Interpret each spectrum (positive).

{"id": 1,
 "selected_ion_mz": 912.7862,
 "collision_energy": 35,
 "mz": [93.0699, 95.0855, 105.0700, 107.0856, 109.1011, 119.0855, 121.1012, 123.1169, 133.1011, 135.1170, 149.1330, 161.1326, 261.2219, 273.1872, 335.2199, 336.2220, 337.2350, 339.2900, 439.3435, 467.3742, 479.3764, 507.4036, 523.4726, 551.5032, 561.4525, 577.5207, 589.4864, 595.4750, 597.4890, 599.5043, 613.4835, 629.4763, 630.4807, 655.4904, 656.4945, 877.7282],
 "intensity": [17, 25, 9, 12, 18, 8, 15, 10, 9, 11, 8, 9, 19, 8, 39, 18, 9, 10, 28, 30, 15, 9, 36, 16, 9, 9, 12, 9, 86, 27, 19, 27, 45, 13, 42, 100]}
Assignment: Low-mass fragments fit 161.1326 C12H17+, 149.1330 C11H17+, 135.1170 C10H15+, 123.1169 C9H15+, 121.1012 C9H13+, 119.0855 C9H11+, 109.1011 C8H13+, 107.0856 C8H11+, 105.0700 C8H9+, 95.0855 C7H11+, 93.0699 C7H9+. It comes off at 9.7 min.

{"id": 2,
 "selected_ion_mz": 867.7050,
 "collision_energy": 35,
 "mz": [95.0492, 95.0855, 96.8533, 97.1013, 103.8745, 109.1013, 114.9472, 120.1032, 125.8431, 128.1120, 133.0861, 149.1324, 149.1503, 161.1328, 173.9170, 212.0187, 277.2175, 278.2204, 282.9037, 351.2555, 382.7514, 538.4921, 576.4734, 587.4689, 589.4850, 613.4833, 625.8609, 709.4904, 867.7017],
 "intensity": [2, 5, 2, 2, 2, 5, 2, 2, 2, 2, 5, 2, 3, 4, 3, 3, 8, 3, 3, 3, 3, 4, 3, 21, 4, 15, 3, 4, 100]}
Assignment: Best ion formula, uncertain: C53H96NaO7+. It comes off at 9.7 min.
Fragment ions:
- 867.7017 C53H96NaO7+ precursor
- 613.4833 C39H65O5+
- 589.4850 C37H65O5+
- 587.4689 C37H63O5+
- 277.2175 C18H29O2+
- 161.1328 C12H17+
- 149.1324 C11H17+
- 109.1013 C8H13+
- 97.1013 C7H13+
- 95.0855 C7H11+
- 95.0492 C6H7O+

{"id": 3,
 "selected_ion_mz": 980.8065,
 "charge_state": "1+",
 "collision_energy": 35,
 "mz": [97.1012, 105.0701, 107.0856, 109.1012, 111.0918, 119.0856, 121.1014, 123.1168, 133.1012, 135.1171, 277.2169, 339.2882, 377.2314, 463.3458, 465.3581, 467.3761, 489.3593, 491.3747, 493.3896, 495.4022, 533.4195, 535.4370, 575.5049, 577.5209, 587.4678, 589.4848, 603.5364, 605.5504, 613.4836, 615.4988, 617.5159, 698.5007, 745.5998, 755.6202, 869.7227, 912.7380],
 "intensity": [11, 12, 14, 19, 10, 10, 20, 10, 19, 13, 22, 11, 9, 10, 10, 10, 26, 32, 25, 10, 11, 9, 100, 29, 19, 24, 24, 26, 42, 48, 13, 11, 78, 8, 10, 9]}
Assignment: Low-mass fragments fit 135.1171 C10H15+, 123.1168 C9H15+, 121.1014 C9H13+, 119.0856 C9H11+, 111.0918 C6H11N2+, 109.1012 C8H13+, 107.0856 C8H11+, 105.0701 C8H9+, 97.1012 C7H13+. It comes off at 9.7 min.

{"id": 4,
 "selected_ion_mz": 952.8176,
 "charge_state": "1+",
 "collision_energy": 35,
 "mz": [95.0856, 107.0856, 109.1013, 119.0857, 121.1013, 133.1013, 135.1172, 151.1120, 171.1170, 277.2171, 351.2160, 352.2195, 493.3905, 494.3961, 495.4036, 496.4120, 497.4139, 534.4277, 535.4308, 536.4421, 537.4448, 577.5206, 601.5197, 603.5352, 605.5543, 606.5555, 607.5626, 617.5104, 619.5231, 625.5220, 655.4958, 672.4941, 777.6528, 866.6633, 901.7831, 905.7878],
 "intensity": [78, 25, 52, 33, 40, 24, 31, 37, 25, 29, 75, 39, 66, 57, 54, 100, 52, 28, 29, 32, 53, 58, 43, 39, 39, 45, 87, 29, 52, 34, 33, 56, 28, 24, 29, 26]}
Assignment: Low-mass fragments fit 171.1170 C13H15+, 151.1120 C10H15O+, 135.1172 C10H15+, 121.1013 C9H13+, 119.0857 C9H11+, 109.1013 C8H13+, 107.0856 C8H11+, 95.0856 C7H11+. It comes off at 9.7 min.

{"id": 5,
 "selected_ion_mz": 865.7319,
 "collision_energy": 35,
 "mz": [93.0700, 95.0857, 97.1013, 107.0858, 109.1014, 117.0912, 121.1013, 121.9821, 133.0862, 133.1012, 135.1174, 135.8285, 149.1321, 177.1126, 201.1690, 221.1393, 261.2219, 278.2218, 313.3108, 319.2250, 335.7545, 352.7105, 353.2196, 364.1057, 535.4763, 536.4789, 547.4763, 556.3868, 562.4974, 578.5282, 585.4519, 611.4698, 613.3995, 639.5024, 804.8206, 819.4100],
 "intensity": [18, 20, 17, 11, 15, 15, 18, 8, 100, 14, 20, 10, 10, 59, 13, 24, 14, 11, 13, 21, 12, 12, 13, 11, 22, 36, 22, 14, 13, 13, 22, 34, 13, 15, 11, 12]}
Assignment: The ion is C56H97O6+. A better scan would help confirm this. The spectrum may be mixed. It comes off at 9.7 min.
Fragment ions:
- 611.4698 C39H63O5+
- 585.4519 C37H61O5+
- 562.4974 C36H66O4+•
- 313.3108 C20H41O2+
- 261.2219 C18H29O+
- 149.1321 C11H17+
- 135.1174 C10H15+
- 121.1013 C9H13+
- 117.0912 C6H13O2+
- 109.1014 C8H13+
- 107.0858 C8H11+
- 97.1013 C7H13+
- 95.0857 C7H11+
- 93.0700 C7H9+

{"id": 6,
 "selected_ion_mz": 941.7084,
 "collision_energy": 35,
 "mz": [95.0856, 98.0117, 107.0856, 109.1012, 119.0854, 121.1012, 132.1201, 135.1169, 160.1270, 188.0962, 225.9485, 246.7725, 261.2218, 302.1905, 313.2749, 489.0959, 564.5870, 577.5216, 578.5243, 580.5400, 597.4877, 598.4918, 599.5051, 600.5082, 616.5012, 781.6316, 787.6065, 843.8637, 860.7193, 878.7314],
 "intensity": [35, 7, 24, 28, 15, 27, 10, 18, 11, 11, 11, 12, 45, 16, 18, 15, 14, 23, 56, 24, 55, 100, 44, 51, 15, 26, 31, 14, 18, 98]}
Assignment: Low-mass fragments fit 135.1169 C10H15+, 121.1012 C9H13+, 119.0854 C9H11+, 109.1012 C8H13+, 107.0856 C8H11+, 95.0856 C7H11+. It comes off at 9.7 min.

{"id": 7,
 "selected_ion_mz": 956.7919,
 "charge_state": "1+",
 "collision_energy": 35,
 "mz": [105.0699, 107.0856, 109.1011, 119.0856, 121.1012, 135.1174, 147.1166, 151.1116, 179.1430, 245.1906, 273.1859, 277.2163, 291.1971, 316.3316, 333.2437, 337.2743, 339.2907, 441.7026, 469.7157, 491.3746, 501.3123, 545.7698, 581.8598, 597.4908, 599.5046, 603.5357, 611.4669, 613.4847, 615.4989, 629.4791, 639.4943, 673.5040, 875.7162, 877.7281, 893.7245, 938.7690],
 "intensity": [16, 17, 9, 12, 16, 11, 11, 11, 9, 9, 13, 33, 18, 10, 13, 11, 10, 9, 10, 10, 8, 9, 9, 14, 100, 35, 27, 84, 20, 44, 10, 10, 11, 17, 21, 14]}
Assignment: Likely formula C59H102O8 ([M+NH4]+, ion C59H106NO8+). It comes off at 9.7 min.
Fragment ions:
- 893.7245 C57H97O7+ (C2H9NO lost)
- 877.7281 C57H97O6+ (C2H9NO2 lost)
- 875.7162 C57H95O6+ (C2H11NO2 lost)
- 673.5040 C41H69O7+
- 629.4791 C39H65O6+
- 615.4989 C39H67O5+
- 613.4847 C39H65O5+
- 611.4669 C39H63O5+
- 603.5357 C39H71O4+
- 599.5046 C39H67O4+
- 491.3746 C30H51O5+
- 339.2907 C21H39O3+
- 337.2743 C21H37O3+
- 333.2437 C21H33O3+
- 291.1971 C21H25N+•
- 277.2163 C18H29O2+
- 273.1859 C18H25O2+
- 245.1906 C17H25O+
- 179.1430 C12H19O+
- 151.1116 C10H15O+
- 147.1166 C11H15+
- 135.1174 C10H15+
- 121.1012 C9H13+
- 119.0856 C9H11+
- 109.1011 C8H13+
- 107.0856 C8H11+
- 105.0699 C8H9+

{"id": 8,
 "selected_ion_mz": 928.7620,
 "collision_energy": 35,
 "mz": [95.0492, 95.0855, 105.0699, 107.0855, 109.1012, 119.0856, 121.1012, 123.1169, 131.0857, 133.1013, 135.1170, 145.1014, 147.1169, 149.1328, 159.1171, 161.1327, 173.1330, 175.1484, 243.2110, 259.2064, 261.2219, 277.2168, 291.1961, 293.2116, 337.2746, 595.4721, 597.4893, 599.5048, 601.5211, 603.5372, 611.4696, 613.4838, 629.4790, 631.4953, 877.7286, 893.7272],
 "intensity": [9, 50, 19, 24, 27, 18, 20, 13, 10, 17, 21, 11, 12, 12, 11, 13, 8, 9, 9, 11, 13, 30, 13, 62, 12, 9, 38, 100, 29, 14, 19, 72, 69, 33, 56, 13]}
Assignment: Likely formula C57H98O8 ([M+NH4]+, ion C57H102NO8+). Likely class: Glycerolipids. It comes off at 9.7 min.
Fragment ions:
- 893.7272 C57H97O7+ (H2O + NH3 lost)
- 631.4953 C39H67O6+
- 629.4790 C39H65O6+
- 613.4838 C39H65O5+
- 611.4696 C39H63O5+
- 601.5211 C39H69O4+
- 599.5048 C39H67O4+
- 597.4893 C39H65O4+
- 595.4721 C39H63O4+
- 337.2746 C21H37O3+
- 293.2116 C18H29O3+
- 291.1961 C18H27O3+
- 277.2168 C18H29O2+
- 261.2219 C18H29O+
- 259.2064 C18H27O+
- 243.2110 C18H27+
- 175.1484 C13H19+
- 173.1330 C13H17+
- 161.1327 C12H17+
- 159.1171 C12H15+
- 149.1328 C11H17+
- 147.1169 C11H15+
- 145.1014 C11H13+
- 135.1170 C10H15+
- 131.0857 C10H11+
- 123.1169 C9H15+
- 121.1012 C9H13+
- 119.0856 C9H11+
- 109.1012 C8H13+
- 107.0855 C8H11+
- 105.0699 C8H9+
- 95.0855 C7H11+
- 95.0492 C6H7O+

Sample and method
Instrument: Obitrap ID-X Tribrid
Sample: method: reversed-phase C18, positive ESI, lipidomics; run type: pooled QC; material: Bone
Study: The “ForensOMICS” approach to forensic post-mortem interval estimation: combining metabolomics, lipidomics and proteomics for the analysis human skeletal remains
